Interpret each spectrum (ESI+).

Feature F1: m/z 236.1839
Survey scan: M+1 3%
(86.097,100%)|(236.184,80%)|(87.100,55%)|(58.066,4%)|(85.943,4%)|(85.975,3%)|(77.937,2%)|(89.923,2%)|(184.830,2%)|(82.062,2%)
Likely formula C14H22N2O ([M+H]+, ion C14H23N2O+). What was isolated is the M+1 isotope of that ion. (p = 0.92). It comes off at 89 s.

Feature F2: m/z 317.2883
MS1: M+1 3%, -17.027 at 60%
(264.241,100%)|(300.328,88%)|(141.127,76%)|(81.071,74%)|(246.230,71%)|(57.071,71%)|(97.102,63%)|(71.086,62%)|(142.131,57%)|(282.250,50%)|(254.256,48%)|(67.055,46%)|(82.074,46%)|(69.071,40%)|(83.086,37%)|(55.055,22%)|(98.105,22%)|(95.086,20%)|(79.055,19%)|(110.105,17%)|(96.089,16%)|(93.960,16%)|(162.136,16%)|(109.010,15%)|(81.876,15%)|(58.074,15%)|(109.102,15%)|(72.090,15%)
The ion is C18H38NO3+. What was isolated is the M+1 isotope of that ion. It comes off at 171 s.

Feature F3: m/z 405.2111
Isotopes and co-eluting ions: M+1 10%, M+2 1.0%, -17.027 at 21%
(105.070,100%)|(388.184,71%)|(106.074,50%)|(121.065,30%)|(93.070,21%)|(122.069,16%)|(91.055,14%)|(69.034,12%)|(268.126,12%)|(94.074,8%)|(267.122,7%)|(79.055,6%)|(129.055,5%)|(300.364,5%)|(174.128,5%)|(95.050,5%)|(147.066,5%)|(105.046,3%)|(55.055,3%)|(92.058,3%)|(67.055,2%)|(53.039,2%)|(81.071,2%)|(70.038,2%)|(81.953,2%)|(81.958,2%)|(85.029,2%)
Likely formula C22H26O6 ([M+NH4]+, ion C22H30NO6+). What was isolated is the M+1 isotope of that ion. (p = 0.90). It comes off at 180 s.

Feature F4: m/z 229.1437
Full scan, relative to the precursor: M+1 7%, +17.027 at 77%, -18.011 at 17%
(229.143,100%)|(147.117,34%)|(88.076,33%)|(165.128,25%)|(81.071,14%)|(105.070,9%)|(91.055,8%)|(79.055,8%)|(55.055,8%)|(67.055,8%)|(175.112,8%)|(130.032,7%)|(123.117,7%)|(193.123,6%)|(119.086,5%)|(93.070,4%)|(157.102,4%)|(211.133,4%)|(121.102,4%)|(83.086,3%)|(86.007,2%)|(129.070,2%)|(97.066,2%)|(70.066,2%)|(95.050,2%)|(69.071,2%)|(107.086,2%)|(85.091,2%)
A weak lead: FA 12:2;O2, C12H20O4, [M+H]+. (p = 0.61). It comes off at 195 s.
Assigned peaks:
55.055 = C4H7+
67.055 = C5H7+
69.071 = C5H9+
79.055 = C6H7+
81.071 = C6H9+
83.086 = C6H11+
91.055 = C7H7+
93.070 = C7H9+
95.050 = C6H7O+
97.066 = C6H9O+
105.070 = C8H9+
107.086 = C8H11+
119.086 = C9H11+
121.102 = C9H13+
123.117 = C9H15+
129.070 = C10H9+
147.117 = C11H15+ loss of CH6O4
157.102 = C12H13+ loss of H8O4
165.128 = C11H17O+ loss of CH2O2 + H2O
175.112 = C12H15O+ loss of 3 H2O
193.123 = C12H17O2+ loss of 2 H2O
211.133 = C12H19O3+ loss of H2O
229.143 = precursor

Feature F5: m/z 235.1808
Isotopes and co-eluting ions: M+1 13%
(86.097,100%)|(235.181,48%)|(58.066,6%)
Likely formula C14H22N2O ([M+H]+, ion C14H23N2O+). (p = 0.99). It comes off at 165 s.
Assigned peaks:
58.066 = C3H8N+
86.097 = C5H12N+
235.181 = precursor

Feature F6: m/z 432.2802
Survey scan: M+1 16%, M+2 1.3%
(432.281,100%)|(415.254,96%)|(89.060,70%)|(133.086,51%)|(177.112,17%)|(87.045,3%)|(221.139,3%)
[M+NH4]+ of C18H38O10, probably Nonaethylene glycol, OCCOCCOCCOCCOCCOCCOCCOCCOCCO. Likely class: Organooxygen compounds. (p = 0.86). It comes off at 202 s.
Ranked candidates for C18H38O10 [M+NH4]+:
Nonaethylene glycol, OCCOCCOCCOCCOCCOCCOCCOCCOCCO (0.86)
other (0.14)
Assigned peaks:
89.060 = C4H9O2+ (*CCOCCO)
133.086 = C6H13O3+ (*CCOCCOCCO)
177.112 = C8H17O4+ (*CCOCCOCCOCCO)
415.254 = C18H39O10+ loss of NH3
432.281 = precursor

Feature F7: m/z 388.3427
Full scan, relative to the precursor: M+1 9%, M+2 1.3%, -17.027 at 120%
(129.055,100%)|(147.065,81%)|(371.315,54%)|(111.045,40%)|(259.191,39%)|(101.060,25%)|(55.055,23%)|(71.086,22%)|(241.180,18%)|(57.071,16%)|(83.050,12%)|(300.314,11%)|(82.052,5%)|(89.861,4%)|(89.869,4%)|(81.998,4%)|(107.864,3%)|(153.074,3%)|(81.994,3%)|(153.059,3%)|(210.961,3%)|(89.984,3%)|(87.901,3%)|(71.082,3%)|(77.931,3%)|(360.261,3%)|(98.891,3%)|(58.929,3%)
[M+NH4]+ of C22H42O4, probably Di(2-ethylhexyl) adipate, CCCCC(CC)COC(=O)CCCCC(=O)OCC(CC)CCCC. Likely class: Fatty Acyls. (p = 0.82). It comes off at 167 s.
Ranked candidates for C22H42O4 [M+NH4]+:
Di(2-ethylhexyl) adipate, CCCCC(CC)COC(=O)CCCCC(=O)OCC(CC)CCCC (0.82)
Dioctyl adipate, CCCCCCCCOC(=O)CCCCC(=O)OCCCCCCCC (0.07)
other (0.11)
Assigned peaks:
55.055 = C4H7+
57.071 = C4H9+ (*CCCC)
71.086 = C5H11+
83.050 = C5H7O+
101.060 = C5H9O2+
111.045 = C6H7O2+
129.055 = C6H9O3+
147.065 = C6H11O4+
259.191 = C14H27O4+ (*OC(=O)CCCCC(=O)OCC(CC)CCCC)
371.315 = C22H43O4+ loss of NH3

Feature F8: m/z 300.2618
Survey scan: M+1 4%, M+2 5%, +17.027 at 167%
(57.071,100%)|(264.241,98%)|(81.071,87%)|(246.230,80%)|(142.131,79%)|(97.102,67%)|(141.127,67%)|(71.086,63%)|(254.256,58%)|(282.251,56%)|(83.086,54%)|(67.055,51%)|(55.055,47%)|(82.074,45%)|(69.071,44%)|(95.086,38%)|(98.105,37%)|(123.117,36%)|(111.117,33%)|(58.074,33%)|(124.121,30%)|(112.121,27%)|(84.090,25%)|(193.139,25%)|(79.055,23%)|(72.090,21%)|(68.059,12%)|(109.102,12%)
Likely formula C18H34O3 ([M+H]+, ion C18H35O3+). Likely class: Fatty Acyls. What was isolated is the M+1 isotope of that ion. (p = 0.78). It comes off at 171 s.

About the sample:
Sample origin: Homo sapiens
Acquired on: Thermo Q Exactive HF hybrid Orbitrap
Material: feces
Clinical group: peanut allergic
Sample: allergic infant: Allergic 8 yrs; chromatography: HILIC; SeQuant ZIC-pHILIC (150 x 2.1 mm,5um)
Dataset: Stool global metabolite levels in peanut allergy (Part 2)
